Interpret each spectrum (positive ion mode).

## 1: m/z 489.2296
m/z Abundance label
53.0290 3
53.9192 2
72.0417 3
175.2018 3
321.7104 3
333.0783 56 C11H18NaO10+
335.0947 19 C11H20NaO10+
489.2291 100 C21H38NaO11+ precursor
Interpretation: Ion formula probably C21H38NaO11+. A better scan would help confirm this. Elutes at 1.5 min.
Chance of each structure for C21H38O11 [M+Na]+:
CC(=CCOC1OC(COC2OCC(O)C(O)C2O)C(O)C(O)C1O)CCCC(C)(C)O, p=5%
C=CC(C)(CCCC(C)CO)OC1OC(COC2OCC(O)C(O)C2O)C(O)C(O)C1O (in silico), p=5%
CC(=CCOC1OC(COC2OC(CO)C(O)C2O)C(O)C(O)C1O)CCCC(C)(C)O, p=4%
not listed, p=86%

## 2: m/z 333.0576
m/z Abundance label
117.0335 7 C8H5O+
145.0282 58 C9H5O2+
149.0598 3
157.0106 58 C4H6NaO5+
177.0543 100 C10H9O3+ feruloyl acylium
199.0361 74 C10H8NaO3+
333.0573 36 C14H14NaO8+ precursor
Interpretation: Likely feruloyl malate, COc1cc(C=CC(=O)OC(CC(=O)O)C(=O)O)ccc1O (C14H14O8, [M+Na]+). Elutes at 1.5 min.
Chance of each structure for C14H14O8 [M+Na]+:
feruloyl malate, COc1cc(C=CC(=O)OC(CC(=O)O)C(=O)O)ccc1O, p=83%
not listed, p=17%

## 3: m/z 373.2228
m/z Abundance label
67.0552 5 C5H7+
69.0346 3
69.0708 10 C5H9+
81.0708 11 C6H9+
83.0499 8 C5H7O+
83.0865 4 C6H11+
85.0291 5 C4H5O2+
93.0707 3
95.0863 22 C7H11+
97.1019 3
99.0812 4
107.0861 15 C8H11+
109.0651 7 C7H9O+
109.1018 77 C8H13+
111.0814 3
113.0967 3
119.0860 21 C9H11+
121.1016 12 C9H13+
123.0807 9 C8H11O+
123.1171 6 C9H15+
133.1017 16 C10H13+
135.1171 80 C10H15+
137.0598 3
137.0965 16 C9H13O+
139.1121 3
149.1327 9 C11H17+
151.1118 10 C10H15O+
151.1481 7 C11H19+
153.1280 3
175.1484 35 C13H19+
193.1591 51 C13H21O+
211.1695 100 C13H23O2+
355.1174 4
Interpretation: C19H33O7+; most likely C19H32O7 as [M+H]+. No structure assigned. Elutes at 1.5 min.
Chance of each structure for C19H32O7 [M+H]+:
CC1=CC(=O)CC(C)(C)C1CCC(C)OC1OC(CO)C(O)C(O)C1O, p=12%
not listed, p=88%

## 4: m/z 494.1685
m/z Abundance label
105.0701 22 C8H9+
133.0646 35 C9H9O+
161.0594 100 C10H9O2+
193.0856 79 C11H13O3+
Interpretation: C20H32NO11S+; most likely C20H28O11S as [M+NH4]+. No structure assigned. This ion alone may not settle the call. Elutes at 1.5 min.

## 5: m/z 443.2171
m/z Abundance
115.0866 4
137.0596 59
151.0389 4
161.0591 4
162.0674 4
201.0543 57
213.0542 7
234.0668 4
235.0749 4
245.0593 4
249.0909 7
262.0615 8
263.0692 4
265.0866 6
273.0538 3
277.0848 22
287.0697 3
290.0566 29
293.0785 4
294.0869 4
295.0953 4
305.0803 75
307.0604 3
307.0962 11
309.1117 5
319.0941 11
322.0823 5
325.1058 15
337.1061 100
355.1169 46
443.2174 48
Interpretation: Ion formula probably C24H31N2O6+. Some main peaks are unassigned, so the spectrum may be mixed. Elutes at 1.5 min.

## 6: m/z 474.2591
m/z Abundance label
58.0659 3
72.0815 6 C4H10N+
100.0760 5 C5H10NO+
123.0440 28 C7H7O2+
165.0544 23 C9H9O3+
222.1121 100 C12H16NO3+
236.1277 8 C13H18NO3+
312.1510 3
474.2595 87 C25H36N3O6+ precursor
Interpretation: Likely Di-dihydrocaffeoyl spermidine, O=C(CCc1ccc(O)c(O)c1)NCCCCNCCCNC(=O)CCc1ccc(O)c(O)c1 (C25H35N3O6, [M+H]+). Class: Phenols. Elutes at 1.5 min.
Chance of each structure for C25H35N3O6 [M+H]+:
Di-dihydrocaffeoyl spermidine, O=C(CCc1ccc(O)c(O)c1)NCCCCNCCCNC(=O)CCc1ccc(O)c(O)c1, p=82%
NCCCCN(CCCNC(=O)CCc1ccc(O)c(O)c1)C(=O)CCc1ccc(O)c(O)c1, p=6%
NCCCNCCCCN(C(=O)CCc1ccc(O)c(O)c1)C(=O)CCc1ccc(O)c(O)c1, p=3%
NCCCN(CCCCNC(=O)CCc1ccc(O)c(O)c1)C(=O)CCc1ccc(O)c(O)c1, p=3%
not listed, p=6%

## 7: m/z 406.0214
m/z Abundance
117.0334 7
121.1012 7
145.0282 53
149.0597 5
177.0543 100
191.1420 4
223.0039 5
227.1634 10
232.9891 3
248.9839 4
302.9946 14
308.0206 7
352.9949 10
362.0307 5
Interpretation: By mass alone: 121.1012 C9H13+. Formula: undetermined. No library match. Elutes at 1.5 min.

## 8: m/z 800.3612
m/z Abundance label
72.0816 9 C4H10N+
123.0445 18 C7H7O2+
165.0552 16 C9H9O3+
207.0660 4 C11H11O4+
221.1296 6 C12H17N2O2+
222.1125 100 C12H16NO3+
236.1278 7 C13H18NO3+
293.1862 30 C16H25N2O3+
373.1856 3
456.2497 37 C25H34N3O5+
457.2333 6 C25H33N2O6+
474.2607 22 C25H36N3O6+
638.3078 63 C34H44N3O9+
Interpretation: C40H54N3O14+; most likely C40H53N3O14 as [M+H]+. No structure assigned. Class: Phenols. Elutes at 1.5 min.

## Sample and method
Organism: Solanum tuberosum
Mass spectrometer: Orbitrap
Extract: methanol with 1% acetic acid
Material: tuber skin (periderm)
Tags: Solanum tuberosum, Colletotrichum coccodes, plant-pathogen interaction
